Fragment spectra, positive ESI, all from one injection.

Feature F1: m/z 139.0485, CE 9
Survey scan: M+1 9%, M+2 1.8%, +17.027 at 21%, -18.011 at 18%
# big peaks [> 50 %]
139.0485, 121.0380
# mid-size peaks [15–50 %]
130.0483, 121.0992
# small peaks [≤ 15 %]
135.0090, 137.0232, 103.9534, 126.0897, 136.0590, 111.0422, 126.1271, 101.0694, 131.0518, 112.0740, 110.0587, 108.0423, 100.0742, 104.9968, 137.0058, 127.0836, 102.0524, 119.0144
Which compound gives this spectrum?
Mass differences fit H2O to 121.0380. Formula: undetermined. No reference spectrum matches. Eluted at 12.0 min.

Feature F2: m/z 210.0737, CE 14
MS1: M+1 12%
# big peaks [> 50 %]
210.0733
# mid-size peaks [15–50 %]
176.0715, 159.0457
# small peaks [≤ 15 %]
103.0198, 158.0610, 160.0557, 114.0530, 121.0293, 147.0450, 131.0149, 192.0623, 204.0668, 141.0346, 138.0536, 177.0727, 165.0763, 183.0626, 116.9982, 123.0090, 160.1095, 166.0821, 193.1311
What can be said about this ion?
Mass differences fit H2O to 192.0623, HCN to 183.0626. Formula: undetermined. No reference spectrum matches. Eluted at 12.1 min.

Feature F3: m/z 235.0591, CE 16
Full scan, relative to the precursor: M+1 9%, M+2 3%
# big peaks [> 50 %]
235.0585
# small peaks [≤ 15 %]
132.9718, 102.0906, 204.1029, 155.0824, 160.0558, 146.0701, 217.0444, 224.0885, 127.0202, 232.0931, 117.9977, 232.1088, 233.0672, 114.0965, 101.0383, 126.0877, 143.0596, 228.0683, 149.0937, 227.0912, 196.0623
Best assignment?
Small ions: 101.0383 C8H5+. Formula: undetermined. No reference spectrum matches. Eluted at 12.1 min.

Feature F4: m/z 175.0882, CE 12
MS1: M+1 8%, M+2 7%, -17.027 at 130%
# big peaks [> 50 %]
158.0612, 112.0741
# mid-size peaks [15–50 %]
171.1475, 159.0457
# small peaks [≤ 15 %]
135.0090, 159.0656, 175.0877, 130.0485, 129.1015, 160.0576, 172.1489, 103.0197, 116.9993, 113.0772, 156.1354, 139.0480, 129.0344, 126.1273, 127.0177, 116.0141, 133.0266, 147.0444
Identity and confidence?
Mass differences fit NH3 to 158.0612. Small ions: 129.1015 C6H13N2O+. Formula: undetermined. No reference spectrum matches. Eluted at 12.1 min.

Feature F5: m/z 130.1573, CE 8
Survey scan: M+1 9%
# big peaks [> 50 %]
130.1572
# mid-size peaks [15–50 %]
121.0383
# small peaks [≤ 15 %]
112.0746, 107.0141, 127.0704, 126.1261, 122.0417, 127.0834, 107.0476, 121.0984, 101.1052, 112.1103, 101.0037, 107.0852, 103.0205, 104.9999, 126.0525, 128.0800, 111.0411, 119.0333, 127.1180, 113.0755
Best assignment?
Formula: undetermined. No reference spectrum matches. Eluted at 12.2 min.

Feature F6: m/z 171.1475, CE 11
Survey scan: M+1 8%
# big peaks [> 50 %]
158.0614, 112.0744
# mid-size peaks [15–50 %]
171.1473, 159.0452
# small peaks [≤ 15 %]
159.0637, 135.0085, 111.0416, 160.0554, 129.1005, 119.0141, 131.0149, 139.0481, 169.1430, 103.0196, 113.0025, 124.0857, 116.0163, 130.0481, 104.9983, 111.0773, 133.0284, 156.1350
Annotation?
Mass differences fit C3H9N to 112.0744. Tentative composition C9H19N2O+. The call may need more than this one scan. Much of the strong signal is not assigned to this ion. Eluted at 12.3 min.

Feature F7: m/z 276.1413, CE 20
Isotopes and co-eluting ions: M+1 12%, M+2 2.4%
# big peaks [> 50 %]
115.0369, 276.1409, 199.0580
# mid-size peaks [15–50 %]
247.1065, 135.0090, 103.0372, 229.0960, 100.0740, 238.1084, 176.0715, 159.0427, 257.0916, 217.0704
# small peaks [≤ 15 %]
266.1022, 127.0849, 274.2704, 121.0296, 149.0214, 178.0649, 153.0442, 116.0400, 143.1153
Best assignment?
Formula: undetermined. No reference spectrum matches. Eluted at 12.3 min.

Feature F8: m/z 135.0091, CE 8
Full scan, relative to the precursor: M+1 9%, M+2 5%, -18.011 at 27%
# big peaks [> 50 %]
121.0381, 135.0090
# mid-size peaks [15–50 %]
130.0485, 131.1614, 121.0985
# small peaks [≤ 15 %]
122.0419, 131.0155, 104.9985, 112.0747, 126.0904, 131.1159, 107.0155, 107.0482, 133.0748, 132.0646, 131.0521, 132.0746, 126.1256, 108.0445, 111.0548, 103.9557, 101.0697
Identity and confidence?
Formula: undetermined. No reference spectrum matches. Eluted at 12.3 min.

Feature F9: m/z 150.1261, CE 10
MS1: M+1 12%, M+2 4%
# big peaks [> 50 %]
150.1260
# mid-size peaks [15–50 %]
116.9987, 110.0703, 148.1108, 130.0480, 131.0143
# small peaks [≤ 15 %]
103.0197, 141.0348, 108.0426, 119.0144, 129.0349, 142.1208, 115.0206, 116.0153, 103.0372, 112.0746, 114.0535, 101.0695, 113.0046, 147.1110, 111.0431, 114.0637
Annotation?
Small ions: 148.1108 C10H14N+. Formula: undetermined. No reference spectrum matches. Eluted at 12.4 min.

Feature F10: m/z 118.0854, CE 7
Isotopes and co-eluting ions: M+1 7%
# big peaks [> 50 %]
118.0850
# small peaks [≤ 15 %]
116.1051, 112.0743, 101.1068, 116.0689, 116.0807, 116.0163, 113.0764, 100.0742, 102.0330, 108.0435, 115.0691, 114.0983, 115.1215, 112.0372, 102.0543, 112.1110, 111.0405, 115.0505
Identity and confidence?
Mass differences fit H2O to 100.0742. The ion is C5H12NO2+. Eluted at 12.4 min.

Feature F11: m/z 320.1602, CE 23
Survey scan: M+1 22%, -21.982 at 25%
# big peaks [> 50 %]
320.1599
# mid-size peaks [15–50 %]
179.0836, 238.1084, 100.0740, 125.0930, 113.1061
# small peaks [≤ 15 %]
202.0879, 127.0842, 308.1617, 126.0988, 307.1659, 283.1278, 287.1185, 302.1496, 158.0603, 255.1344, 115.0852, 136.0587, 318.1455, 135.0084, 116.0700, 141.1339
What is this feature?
Mass differences fit H2O to 302.1496. Small ions: 116.0700 C5H10NO2+, 115.0852 C5H11N2O+, 113.1061 C6H13N2+. Formula: undetermined. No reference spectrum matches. Eluted at 12.5 min.

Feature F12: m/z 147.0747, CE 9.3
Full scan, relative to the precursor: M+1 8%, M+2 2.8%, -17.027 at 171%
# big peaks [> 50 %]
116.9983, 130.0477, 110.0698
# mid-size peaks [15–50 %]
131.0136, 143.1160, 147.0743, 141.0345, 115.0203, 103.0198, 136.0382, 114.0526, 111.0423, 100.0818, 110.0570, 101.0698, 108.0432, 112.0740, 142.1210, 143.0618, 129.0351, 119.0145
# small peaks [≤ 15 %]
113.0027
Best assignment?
Mass differences fit NH3 to 130.0477, CH2O2 to 101.0698. Small ions: 110.0698 C5H8N3+, 101.0698 C4H9N2O+. Commonly read as 110.0698 (histidine immonium), though other structures fit. Formula: undetermined. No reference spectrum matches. Eluted at 12.5 min.

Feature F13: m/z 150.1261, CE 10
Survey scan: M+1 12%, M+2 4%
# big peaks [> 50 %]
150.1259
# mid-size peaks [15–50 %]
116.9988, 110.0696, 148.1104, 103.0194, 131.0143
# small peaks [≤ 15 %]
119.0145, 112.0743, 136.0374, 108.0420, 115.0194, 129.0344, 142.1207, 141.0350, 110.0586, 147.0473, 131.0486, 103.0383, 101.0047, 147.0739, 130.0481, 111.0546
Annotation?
Small ions: 148.1104 C10H14N+. Formula: undetermined. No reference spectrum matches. Eluted at 12.8 min.

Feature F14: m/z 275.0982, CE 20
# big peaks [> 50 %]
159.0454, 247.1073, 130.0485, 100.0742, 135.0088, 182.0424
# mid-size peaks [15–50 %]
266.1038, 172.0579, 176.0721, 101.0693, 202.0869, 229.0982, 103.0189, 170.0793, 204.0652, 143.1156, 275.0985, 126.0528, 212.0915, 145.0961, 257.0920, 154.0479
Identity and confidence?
Small ions: 130.0485 C5H8NO3+, 101.0693 C4H9N2O+. Formula: undetermined. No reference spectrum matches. Eluted at 12.9 min.

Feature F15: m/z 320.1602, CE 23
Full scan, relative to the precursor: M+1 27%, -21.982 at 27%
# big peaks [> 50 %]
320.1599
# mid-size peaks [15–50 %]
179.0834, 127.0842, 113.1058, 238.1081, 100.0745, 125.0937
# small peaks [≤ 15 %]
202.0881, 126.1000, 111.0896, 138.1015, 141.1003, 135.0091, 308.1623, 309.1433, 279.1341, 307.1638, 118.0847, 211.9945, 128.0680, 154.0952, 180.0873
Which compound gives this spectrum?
Small ions: 118.0847 C5H12NO2+, 113.1058 C6H13N2+. Formula: undetermined. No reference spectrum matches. Eluted at 13.0 min.

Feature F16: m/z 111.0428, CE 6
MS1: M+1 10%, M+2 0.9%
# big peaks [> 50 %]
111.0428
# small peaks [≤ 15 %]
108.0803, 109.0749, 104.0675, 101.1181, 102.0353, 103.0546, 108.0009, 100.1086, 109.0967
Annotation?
Tentative composition C6H7O2+. Possibly formed in the source. Eluted at 13.0 min.

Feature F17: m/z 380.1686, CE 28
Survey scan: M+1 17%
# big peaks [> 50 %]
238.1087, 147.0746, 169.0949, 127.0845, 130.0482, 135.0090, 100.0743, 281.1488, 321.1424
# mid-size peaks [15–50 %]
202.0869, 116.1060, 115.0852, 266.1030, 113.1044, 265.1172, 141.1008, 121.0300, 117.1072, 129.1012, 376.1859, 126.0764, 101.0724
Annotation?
Small ions: 147.0746 C5H11N2O3+, 130.0482 C5H8NO3+, 115.0852 C5H11N2O+. Formula: undetermined. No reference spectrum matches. Eluted at 13.1 min.

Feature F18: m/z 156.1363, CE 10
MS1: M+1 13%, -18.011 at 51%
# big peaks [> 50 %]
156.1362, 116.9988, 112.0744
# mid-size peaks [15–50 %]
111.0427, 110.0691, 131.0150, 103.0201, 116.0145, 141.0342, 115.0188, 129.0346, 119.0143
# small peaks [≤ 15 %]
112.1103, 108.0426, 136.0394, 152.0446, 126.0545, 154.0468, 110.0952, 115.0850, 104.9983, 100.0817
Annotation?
Mass differences fit C2H6O to 110.0952. Small ions: 112.1103 C7H14N+, 110.0952 C7H12N+. Formula: undetermined. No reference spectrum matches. Eluted at 13.1 min.

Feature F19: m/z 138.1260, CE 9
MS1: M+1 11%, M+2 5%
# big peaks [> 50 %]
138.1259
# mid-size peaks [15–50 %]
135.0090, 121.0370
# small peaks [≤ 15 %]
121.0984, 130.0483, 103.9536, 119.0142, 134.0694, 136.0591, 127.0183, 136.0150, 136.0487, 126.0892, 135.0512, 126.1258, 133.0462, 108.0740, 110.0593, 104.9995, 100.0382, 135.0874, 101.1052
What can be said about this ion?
Mass differences fit NH3 to 121.0984. Formula: undetermined. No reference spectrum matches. Eluted at 13.1 min.

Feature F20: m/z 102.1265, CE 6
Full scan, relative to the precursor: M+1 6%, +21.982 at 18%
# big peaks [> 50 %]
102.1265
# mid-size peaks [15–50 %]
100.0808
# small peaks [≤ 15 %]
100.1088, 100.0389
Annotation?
The ion is C6H16N+. Possibly formed in the source. Eluted at 13.2 min.

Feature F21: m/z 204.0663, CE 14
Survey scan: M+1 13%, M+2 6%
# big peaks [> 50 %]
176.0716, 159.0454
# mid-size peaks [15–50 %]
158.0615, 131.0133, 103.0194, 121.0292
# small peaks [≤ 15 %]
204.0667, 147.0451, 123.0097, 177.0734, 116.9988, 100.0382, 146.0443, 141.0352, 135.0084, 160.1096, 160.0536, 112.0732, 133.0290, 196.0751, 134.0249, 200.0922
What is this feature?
Mass differences fit CO to 176.0716, CH3NO to 159.0454, CH2O2 to 158.0615. Small ions: 100.0382 C4H6NO2+. Formula candidates: C8H14NO3S+ (52% of fragment height). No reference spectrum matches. Eluted at 13.2 min.

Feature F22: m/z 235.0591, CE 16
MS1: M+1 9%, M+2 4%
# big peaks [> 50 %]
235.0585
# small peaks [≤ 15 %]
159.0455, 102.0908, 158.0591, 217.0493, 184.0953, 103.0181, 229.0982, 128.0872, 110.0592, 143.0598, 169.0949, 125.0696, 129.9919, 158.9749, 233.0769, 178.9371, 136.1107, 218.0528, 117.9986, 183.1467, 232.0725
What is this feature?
Mass differences fit H2O to 217.0493, C5H8O4 to 103.0181. Small ions: 102.0908 C5H12NO+. Formula: undetermined. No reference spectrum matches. Eluted at 13.3 min.

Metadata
Species: Homo sapiens
Mass spectrometer: Agilent 6550 QTOF
This injection: material: follicular fluid; method: HILIC positive mode; fertility status: Control; sample source: Follicular fluid
Title: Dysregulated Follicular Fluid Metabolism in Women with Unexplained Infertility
